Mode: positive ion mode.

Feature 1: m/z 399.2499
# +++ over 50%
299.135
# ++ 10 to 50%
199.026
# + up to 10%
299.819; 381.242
The ion is C18H40O7P+. A better scan would help confirm this. Much of the strong signal is not assigned to this ion. Elutes at 32.8 min.

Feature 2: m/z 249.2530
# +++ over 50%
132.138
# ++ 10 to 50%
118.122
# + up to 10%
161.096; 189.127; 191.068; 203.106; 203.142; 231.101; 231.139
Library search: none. Formula: undetermined. By mass alone: 132.138 C7H18NO+, 118.122 C6H16NO+. Elutes at 32.7 min.

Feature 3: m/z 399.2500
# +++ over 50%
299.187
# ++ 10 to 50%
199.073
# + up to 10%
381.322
The ion is C18H40O7P+. A better scan would help confirm this. Elutes at 32.5 min.

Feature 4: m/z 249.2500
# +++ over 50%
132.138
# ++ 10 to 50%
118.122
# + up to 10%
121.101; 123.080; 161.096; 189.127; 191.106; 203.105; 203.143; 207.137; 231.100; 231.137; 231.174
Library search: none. Formula: undetermined. Elutes at 32.6 min.

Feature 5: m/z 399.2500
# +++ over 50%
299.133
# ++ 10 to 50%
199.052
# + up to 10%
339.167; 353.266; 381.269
The ion is C18H40O7P+. A better scan would help confirm this. Much of the strong signal is not assigned to this ion. Elutes at 32.6 min.

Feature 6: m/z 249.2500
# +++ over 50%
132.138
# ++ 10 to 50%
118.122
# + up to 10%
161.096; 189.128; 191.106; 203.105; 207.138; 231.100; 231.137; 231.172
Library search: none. Formula: undetermined. Elutes at 32.4 min.

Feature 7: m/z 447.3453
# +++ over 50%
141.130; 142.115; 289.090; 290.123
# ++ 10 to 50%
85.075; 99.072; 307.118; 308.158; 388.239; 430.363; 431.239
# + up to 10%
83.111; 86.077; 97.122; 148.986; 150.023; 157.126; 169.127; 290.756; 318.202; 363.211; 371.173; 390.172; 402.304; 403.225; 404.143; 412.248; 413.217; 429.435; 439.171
Ion formula probably C28H47O4+. Much of the strong signal is not assigned to this ion. Elutes at 32.4 min.

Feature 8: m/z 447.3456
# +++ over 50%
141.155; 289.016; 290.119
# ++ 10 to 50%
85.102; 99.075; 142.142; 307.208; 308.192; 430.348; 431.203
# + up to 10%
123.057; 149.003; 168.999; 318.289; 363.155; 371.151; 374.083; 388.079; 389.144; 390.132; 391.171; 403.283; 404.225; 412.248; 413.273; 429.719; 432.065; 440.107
Ion formula probably C28H47O4+. Much of the strong signal is not assigned to this ion. Elutes at 32.9 min.

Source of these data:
Species: Homo sapiens
Mass spectrometer: LTQ Velos ETD
Study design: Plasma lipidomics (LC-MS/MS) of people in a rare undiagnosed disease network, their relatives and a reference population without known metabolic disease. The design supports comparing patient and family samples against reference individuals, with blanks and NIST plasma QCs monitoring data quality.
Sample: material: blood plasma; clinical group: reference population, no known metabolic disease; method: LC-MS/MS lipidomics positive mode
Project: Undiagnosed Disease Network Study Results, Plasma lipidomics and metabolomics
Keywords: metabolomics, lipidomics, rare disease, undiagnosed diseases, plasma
